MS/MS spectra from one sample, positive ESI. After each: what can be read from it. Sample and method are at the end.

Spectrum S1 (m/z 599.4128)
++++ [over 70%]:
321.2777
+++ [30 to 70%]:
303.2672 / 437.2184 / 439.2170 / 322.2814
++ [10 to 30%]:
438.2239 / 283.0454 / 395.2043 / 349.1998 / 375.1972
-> No confident formula. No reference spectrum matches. RT = 11.1 min

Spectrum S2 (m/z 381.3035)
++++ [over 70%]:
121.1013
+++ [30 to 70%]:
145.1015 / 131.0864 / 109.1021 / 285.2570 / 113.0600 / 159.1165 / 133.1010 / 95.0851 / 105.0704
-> Likely formula C23H40O4 ([M+H]+, ion C23H41O4+). RT = 11.2 min.
Peak formulas, by exact mass: m/z 285.2570 C21H33+ (loss of C2H8O4); m/z 159.1165 C12H15+; m/z 145.1015 C11H13+; m/z 133.1010 C10H13+; m/z 131.0864 C10H11+; m/z 121.1013 C9H13+; m/z 113.0600 C6H9O2+; m/z 109.1021 C8H13+; m/z 105.0704 C8H9+; m/z 95.0851 C7H11+

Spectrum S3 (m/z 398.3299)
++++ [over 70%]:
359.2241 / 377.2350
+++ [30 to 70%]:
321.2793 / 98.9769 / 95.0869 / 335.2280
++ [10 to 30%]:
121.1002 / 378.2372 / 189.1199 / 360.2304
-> Composition C23H44NO4+; not identified further. Another ion of the same compound would help confirm this. Much of the strong signal is not assigned to this ion. RT = 11.2 min

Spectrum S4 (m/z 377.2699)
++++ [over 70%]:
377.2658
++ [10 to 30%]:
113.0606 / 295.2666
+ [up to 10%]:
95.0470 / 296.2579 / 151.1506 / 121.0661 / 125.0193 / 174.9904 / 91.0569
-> Composition C21H38NaO4+; not identified further. A better scan would help confirm this. RT = 11.2 min

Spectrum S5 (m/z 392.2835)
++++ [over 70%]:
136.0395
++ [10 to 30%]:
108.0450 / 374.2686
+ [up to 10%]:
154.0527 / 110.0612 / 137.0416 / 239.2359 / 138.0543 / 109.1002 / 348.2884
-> [M+H]+ of C23H37NO4; probably 5-(hexadecanoylamino)-2-hydroxybenzoic acid, CCCCCCCCCCCCCCCC(=O)Nc1ccc(O)c(C(=O)O)c1 or a near isomer. Class: Benzene and substituted derivatives. RT = 11.3 min.
Structure candidates for C23H37NO4 [M+H]+, most likely first: 0.75 5-(hexadecanoylamino)-2-hydroxybenzoic acid, CCCCCCCCCCCCCCCC(=O)Nc1ccc(O)c(C(=O)O)c1; 0.25 something else
Peak formulas, by exact mass: m/z 374.2686 C23H36NO3+ (loss of H2O); m/z 239.2359 C16H31O+; m/z 138.0543 C7H8NO2+; m/z 136.0395 C7H6NO2+; m/z 108.0450 C6H6NO+

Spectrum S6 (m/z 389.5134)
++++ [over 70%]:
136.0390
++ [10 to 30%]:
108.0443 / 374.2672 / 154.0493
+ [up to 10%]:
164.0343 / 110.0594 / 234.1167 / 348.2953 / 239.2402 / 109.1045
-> Low-mass fragments fit 136.0390 C7H6NO2+, 108.0443 C6H6NO+. No confident formula. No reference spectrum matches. RT = 11.3 min

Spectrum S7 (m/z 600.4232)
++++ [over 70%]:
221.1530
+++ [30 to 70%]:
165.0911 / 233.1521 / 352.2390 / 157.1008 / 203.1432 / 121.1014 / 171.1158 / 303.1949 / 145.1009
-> Low-mass fragments fit 165.0911 C10H13O2+, 157.1008 C12H13+, 145.1009 C11H13+, 121.1014 C9H13+. No confident formula. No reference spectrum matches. RT = 11.4 min

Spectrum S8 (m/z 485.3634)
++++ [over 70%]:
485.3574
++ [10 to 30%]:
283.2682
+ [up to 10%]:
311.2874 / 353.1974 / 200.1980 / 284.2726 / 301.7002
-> Composition C29H50NaO4+; not identified further. Another ion of the same compound would help confirm this. RT = 11.7 min

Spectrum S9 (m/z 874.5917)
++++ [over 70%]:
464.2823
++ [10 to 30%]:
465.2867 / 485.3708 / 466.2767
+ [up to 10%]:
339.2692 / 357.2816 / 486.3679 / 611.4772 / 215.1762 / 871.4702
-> Tentatively CC(CCC(=O)OC1CCC2(C)C(C1)CC(O)C1C2CCC2(C)C(C(C)CCC(=O)NCCS(=O)(=O)O)CCC12)C1CCC2C3C(O)CC4CC(O)CCC4(C)C3CCC12C or a related isomer (C50H83NO9S, [M+H]+). Class: Steroids and steroid derivatives. RT = 11.8 min.
Structure candidates for C50H83NO9S [M+H]+, most likely first: 0.21 CC(CCC(=O)OC1CCC2(C)C(CCC3C2CC(O)C2(C)C(C(C)CCC(=O)NCCS(=O)(=O)O)CCC32)C1)C1CCC2C3C(O)CC4CC(O)CCC4(C)C3CCC12C; 0.15 CC(CCC(=O)OC1CCC2(C)C(C1)CC(O)C1C2CCC2(C)C(C(C)CCC(=O)NCCS(=O)(=O)O)CCC12)C1CCC2C3C(O)CC4CC(O)CCC4(C)C3CCC12C; 0.04 CC(CCC(=O)OC1CCC2(C)C(CCC3C2CC(O)C2(C)C(C(C)CCC(=O)NCCS(=O)(=O)O)CCC32)C1)C1CCC2C3CCC4CC(O)CCC4(C)C3CC(O)C12C (in silico); 0.03 CC(CCC(=O)OC1CC2CC(O)CCC2(C)C2CCC3(C)C(C(C)CCC(=O)NCCS(=O)(=O)O)CCC3C12)C1CCC2C3C(O)CC4CC(O)CCC4(C)C3CCC12C; 0.57 something else
Peak formulas, by exact mass: m/z 466.2767 C29H40NO2S+; m/z 464.2823 C26H42NO4S+; m/z 357.2816 C21H41O2S+; m/z 339.2692 C24H35O+

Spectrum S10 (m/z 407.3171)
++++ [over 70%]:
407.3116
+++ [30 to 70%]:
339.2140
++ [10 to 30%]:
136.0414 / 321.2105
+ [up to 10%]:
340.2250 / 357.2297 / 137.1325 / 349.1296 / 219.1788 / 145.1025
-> Composition C23H44NaO4+; not identified further. Another ion of the same compound would help confirm this. RT = 11.8 min

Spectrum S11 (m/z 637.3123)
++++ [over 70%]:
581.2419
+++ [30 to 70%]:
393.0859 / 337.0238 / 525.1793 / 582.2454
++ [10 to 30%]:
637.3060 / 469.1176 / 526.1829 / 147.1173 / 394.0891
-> Best ion formula, uncertain: C33H51O8P2+. RT = 11.9 min.
Structure candidates for C33H50O8P2 [M+H]+, most likely first: 0.47 CC(C)(C)c1ccc(OP2(=O)OCC3(CO2)COP(=O)(Oc2ccc(C(C)(C)C)cc2C(C)(C)C)OC3)c(C(C)(C)C)c1; 0.53 something else
Peak formulas, by exact mass: m/z 637.3060 C33H51O8P2+ precursor; m/z 581.2419 C29H43O8P2+ (loss of C4H8); m/z 525.1793 C25H35O8P2+; m/z 469.1176 C21H27O8P2+; m/z 393.0859 C15H23O8P2+; m/z 337.0238 C11H15O8P2+; m/z 147.1173 C11H15+

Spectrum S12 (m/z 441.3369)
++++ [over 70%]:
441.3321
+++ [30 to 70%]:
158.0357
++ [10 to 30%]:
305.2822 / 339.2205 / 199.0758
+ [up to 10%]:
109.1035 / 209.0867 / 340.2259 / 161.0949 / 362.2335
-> Best ion formula, uncertain: C27H46NaO3+. A better scan would help confirm this. RT = 11.9 min

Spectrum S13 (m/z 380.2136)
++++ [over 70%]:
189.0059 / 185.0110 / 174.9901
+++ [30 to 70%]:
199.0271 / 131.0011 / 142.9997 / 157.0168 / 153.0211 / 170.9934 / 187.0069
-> Reads as metal adduct ion. RT = 11.9 min

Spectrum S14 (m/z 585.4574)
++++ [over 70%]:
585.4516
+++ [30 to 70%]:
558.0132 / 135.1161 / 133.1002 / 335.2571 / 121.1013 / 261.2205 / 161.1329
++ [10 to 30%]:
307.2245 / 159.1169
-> Composition C37H61O5+; not identified further. Class: Glycerolipids. RT = 11.9 min.
Peak formulas, by exact mass: m/z 585.4516 C37H61O5+ precursor; m/z 335.2571 C21H35O3+; m/z 261.2205 C18H29O+; m/z 161.1329 C12H17+; m/z 159.1169 C12H15+; m/z 135.1161 C10H15+; m/z 133.1002 C10H13+; m/z 121.1013 C9H13+

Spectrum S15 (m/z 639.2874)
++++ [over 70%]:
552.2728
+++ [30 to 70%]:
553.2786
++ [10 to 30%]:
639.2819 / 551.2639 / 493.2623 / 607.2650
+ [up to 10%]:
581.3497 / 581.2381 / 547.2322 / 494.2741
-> Best ion formula, uncertain: C36H39N4O7+. Class: Tetrapyrroles and derivatives. RT = 12.0 min.
Peak formulas, by exact mass: m/z 639.2819 C36H39N4O7+ precursor; m/z 581.2381 C33H33N4O6+ (loss of C3H6O); m/z 551.2639 C33H35N4O4+ (loss of C3H4O3); m/z 547.2322 C33H31N4O4+ (loss of C3H8O3); m/z 493.2623 C33H35NO3+•

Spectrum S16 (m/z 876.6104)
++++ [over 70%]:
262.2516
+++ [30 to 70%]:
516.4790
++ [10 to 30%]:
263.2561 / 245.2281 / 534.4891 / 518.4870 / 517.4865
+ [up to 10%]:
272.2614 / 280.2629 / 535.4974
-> Composition C46H86NO14+; not identified further. A better scan would help confirm this. RT = 12.1 min

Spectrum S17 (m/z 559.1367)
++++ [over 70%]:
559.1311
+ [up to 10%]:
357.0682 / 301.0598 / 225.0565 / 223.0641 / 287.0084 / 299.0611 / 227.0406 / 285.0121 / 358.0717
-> Reads as siloxane background ion. A better scan would help confirm this. RT = 12.2 min

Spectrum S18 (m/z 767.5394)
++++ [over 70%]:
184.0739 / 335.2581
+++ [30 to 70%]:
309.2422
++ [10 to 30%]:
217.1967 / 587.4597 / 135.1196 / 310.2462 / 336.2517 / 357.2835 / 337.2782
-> Best ion formula, uncertain: C42H76N2O8P+. A better scan would help confirm this. RT = 12.3 min.
Peak formulas, by exact mass: m/z 587.4597 C37H64O3P+; m/z 335.2581 C21H35O3+; m/z 309.2422 C19H33O3+; m/z 184.0739 C5H15NO4P+

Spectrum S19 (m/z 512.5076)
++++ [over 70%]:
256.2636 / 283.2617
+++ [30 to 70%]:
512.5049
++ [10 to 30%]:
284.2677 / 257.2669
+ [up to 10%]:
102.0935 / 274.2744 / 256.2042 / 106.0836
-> Composition C32H66NO3+; not identified further. A better scan would help confirm this. RT = 12.4 min

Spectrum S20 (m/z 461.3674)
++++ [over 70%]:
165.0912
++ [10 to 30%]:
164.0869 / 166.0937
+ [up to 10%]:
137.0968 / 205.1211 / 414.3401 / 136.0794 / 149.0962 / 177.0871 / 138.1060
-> Best ion formula, uncertain: C29H49O4+. Another ion of the same compound would help confirm this. RT = 12.4 min.
Peak formulas, by exact mass: m/z 165.0912 C10H13O2+; m/z 137.0968 C9H13O+

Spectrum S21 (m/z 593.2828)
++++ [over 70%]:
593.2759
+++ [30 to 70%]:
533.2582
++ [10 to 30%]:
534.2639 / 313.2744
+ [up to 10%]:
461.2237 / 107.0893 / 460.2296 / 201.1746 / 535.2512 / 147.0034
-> No confident formula. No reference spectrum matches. RT = 12.4 min

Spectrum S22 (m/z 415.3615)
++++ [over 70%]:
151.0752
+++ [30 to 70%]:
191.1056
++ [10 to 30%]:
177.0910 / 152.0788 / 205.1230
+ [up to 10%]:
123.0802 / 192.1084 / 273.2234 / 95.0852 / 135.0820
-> Best ion formula, uncertain: C28H47O2+. Class: Prenol lipids. RT = 12.5 min.
Structure candidates for C28H46O2 [M+H]+, most likely first: 0.25 CC(C)=CCCC(C)CCCC(C)CCCC1(C)CCc2cc(O)c(C)c(C)c2O1; 0.13 CC(C)=CCCC(C)CCCC(C)CCCC1(C)CCc2c(C)c(O)cc(C)c2O1; 0.62 something else
Peak formulas, by exact mass: m/z 205.1230 C13H17O2+; m/z 177.0910 C11H13O2+; m/z 151.0752 C9H11O2+; m/z 123.0802 C8H11O+

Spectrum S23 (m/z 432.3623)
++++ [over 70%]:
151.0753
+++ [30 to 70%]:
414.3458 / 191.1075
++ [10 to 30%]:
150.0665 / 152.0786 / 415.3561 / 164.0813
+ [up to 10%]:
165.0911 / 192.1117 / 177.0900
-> Low-mass fragments fit 165.0911 C10H13O2+, 164.0813 C8H10N3O+, 151.0753 C9H11O2+. No confident formula. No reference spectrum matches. RT = 12.5 min

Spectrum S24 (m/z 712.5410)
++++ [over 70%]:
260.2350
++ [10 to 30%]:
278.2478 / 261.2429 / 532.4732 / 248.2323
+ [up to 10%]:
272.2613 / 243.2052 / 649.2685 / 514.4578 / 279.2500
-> Tentatively the lipid HexCer 34:3;O3 (C40H73NO9, [M+H]+). A better scan would help confirm this. RT = 12.6 min.
Peak formulas, by exact mass: m/z 532.4732 C34H62NO3+; m/z 278.2478 C18H32NO+; m/z 261.2429 C15H33O3+

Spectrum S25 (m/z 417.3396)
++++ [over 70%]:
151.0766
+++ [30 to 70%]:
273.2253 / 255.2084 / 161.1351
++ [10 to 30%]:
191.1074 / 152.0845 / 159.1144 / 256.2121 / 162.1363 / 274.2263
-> Best ion formula, uncertain: C27H45O3+. The call may need more than this one scan. RT = 12.6 min

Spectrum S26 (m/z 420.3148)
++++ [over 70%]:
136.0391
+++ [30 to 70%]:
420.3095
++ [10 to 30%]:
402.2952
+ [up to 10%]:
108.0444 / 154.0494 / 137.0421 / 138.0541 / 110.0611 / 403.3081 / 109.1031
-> Likely formula C25H41NO4 ([M+H]+, ion C25H42NO4+). A better scan would help confirm this. RT = 12.7 min.
Peak formulas, by exact mass: m/z 420.3095 C25H42NO4+ precursor; m/z 154.0494 C7H8NO3+; m/z 138.0541 C7H8NO2+; m/z 136.0391 C7H6NO2+; m/z 108.0444 C6H6NO+

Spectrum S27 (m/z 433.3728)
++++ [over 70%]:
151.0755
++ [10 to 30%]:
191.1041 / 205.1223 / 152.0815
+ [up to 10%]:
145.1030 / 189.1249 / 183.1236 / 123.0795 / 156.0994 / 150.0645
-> Low-mass fragments fit 151.0755 C9H11O2+. Ranked ion formulas (unconfirmed): C28H49O3+, score 0.17. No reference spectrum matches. RT = 12.8 min

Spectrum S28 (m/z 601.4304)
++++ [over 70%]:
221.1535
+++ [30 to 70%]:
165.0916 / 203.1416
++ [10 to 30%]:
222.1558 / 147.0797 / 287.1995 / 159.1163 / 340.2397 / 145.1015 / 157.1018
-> Best ion formula, uncertain: C40H57O4+. RT = 12.9 min.
Peak formulas, by exact mass: m/z 340.2397 C23H32O2+•; m/z 221.1535 C14H21O2+; m/z 165.0916 C10H13O2+; m/z 159.1163 C12H15+; m/z 157.1018 C12H13+; m/z 147.0797 C10H11O+; m/z 145.1015 C11H13+

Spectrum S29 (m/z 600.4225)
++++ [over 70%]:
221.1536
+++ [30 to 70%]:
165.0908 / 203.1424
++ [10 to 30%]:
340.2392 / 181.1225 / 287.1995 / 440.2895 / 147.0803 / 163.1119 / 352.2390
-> Low-mass fragments fit 163.1119 C11H15O+. No confident formula. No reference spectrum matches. RT = 13.0 min

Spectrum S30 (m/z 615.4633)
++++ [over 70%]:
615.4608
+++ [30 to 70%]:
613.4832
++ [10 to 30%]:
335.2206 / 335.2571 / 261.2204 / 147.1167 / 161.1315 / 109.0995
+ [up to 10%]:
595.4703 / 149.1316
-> Best ion formula, uncertain: C36H64NaO6+. A better scan would help confirm this. RT = 13.0 min.
Peak formulas, by exact mass: m/z 615.4608 C36H64NaO6+ precursor; m/z 335.2571 C21H35O3+; m/z 335.2206 C20H31O4+; m/z 261.2204 C18H29O+; m/z 161.1315 C12H17+; m/z 149.1316 C11H17+; m/z 147.1167 C11H15+

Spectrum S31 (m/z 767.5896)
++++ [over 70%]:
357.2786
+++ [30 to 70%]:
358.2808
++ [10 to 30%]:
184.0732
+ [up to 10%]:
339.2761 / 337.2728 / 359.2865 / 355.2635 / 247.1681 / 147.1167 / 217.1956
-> Tentatively CC(CCC(=O)OC1CCC2(C)C(CCC3C2CC(O)C2(C)C(C(C)CCC(=O)O)CCC32)C1)C1CCC2C3CCC4CC(O)CCC4(C)C3CC(O)C12C or a related isomer (C48H78O7, [M+H]+). Class: Steroids and steroid derivatives. RT = 13.0 min.
Structure candidates for C48H78O7 [M+H]+, most likely first: 0.12 CC(CCC(=O)OC1CCC2(C)C(C1)CC(O)C1C2CCC2(C)C(C(C)CCC(=O)O)CCC12)C1CCC2C3C(O)CC4CC(O)CCC4(C)C3CCC12C; 0.08 CC(CCC(=O)OC1CCC2(C)C(CCC3C2CC(O)C2(C)C(C(C)CCC(=O)O)CCC32)C1)C1CCC2C3CCC4CC(O)CCC4(C)C3CC(O)C12C; 0.03 CC(CCC(=O)O)C1CCC2C3C(O)CC4CC(OC(=O)CCC(C)C5CCC6C7CCC8CC(O)CCC8(C)C7CC(O)C56C)CCC4(C)C3CCC12C; 0.03 CC(CCC(=O)OC1CCC2(C)C(C1)CC(O)C1C2CCC2(C)C(C(C)CCC(=O)O)CCC12)C1CCC2C3CC(O)C4CC(O)CCC4(C)C3CCC12C; 0.03 CC(CCC(=O)OC1CC2CC(O)CCC2(C)C2CCC3(C)C(C(C)CCC(=O)O)CCC3C12)C1CCC2C3C(O)CC4CC(O)CCC4(C)C3CCC12C; 0.71 something else
Peak formulas, by exact mass: m/z 357.2786 C24H37O2+; m/z 355.2635 C24H35O2+; m/z 337.2728 C21H37O3+; m/z 184.0732 C9H12O4+•

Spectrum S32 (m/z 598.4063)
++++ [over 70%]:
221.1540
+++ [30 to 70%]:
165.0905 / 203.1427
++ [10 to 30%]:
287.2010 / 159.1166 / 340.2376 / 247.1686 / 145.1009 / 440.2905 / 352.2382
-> Low-mass fragments fit 159.1166 C12H15+, 145.1009 C11H13+. No confident formula. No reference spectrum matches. RT = 13.3 min

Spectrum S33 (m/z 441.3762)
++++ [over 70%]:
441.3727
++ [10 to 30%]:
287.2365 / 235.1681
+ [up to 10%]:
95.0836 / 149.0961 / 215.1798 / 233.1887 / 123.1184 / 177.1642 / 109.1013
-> Likely formula C30H48O2 ([M+H]+, ion C30H49O2+). RT = 13.3 min

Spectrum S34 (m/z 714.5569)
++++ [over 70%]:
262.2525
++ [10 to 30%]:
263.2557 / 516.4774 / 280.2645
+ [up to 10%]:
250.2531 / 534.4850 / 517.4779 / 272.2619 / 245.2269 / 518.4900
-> Likely formula C40H75NO9 ([M+H]+, ion C40H76NO9+). Class: Sphingolipids. RT = 13.4 min.
Peak formulas, by exact mass: m/z 516.4774 C34H62NO2+; m/z 262.2525 C18H32N+; m/z 250.2531 C17H32N+; m/z 245.2269 C18H29+

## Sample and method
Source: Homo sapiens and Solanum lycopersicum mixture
Instrument: maXis
Study design: Benchmark dataset of defined mixtures of four extracts (NIST human serum, two human fecal samples, tomato seedling) at different ratios, run in triplicate. Three chromatographic conditions were run on a qTOF to test ordination methods.
Serum percent: 0
Extract: 70/30 methanol/water, SPE Oasis HLB
Material: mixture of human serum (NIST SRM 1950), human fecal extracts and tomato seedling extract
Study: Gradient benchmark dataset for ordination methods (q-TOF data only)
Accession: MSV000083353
